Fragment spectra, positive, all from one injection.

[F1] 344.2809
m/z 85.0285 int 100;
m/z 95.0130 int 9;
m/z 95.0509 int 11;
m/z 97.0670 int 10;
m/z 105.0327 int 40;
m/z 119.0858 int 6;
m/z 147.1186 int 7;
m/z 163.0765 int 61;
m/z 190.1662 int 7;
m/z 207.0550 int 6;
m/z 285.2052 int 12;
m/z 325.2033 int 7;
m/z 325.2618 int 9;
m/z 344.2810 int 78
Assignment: Ion formula probably C19H38NO4+. Estimated probability 0.86. It comes off at 4.2 min.
Peak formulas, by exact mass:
  m/z 85.0285 C4H5O2+
  m/z 95.0130 C5H3O2+
  m/z 119.0858 C9H11+
  m/z 163.0765 C10H11O2+
  m/z 344.2810 C19H38NO4+ precursor

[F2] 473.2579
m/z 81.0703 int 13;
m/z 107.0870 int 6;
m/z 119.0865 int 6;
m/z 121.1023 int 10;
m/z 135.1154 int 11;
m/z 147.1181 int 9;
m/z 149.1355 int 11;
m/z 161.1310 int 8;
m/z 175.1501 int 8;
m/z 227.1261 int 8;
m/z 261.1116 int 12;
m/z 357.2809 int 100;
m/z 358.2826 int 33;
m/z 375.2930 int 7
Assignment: Ion formula probably C24H41O7S+. A better scan would help confirm this. It comes off at 4.0 min.

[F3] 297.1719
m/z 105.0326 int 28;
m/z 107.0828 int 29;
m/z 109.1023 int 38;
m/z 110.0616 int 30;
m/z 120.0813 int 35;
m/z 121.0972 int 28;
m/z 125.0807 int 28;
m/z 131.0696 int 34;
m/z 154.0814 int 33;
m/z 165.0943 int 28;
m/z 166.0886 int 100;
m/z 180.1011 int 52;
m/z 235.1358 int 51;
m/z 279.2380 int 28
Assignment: Low-mass fragments fit 120.0813 C8H10N+. Possible markers: 120.0813 (phenylalanine immonium). Formula: undetermined. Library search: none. It comes off at 4.1 min.

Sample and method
Organism or sample type: Homo sapiens
Acquired on: maXis
Preparation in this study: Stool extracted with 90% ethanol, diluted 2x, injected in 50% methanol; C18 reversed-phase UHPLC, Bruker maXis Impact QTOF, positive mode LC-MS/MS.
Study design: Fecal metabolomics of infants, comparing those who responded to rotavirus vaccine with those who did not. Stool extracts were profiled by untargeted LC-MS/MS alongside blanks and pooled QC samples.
Clinical group: rotavirus vaccine responder
Cesarean delivery: No
Treatment: antibiotic use: Never
Extract: 90% ethanol
Material: stool
Title: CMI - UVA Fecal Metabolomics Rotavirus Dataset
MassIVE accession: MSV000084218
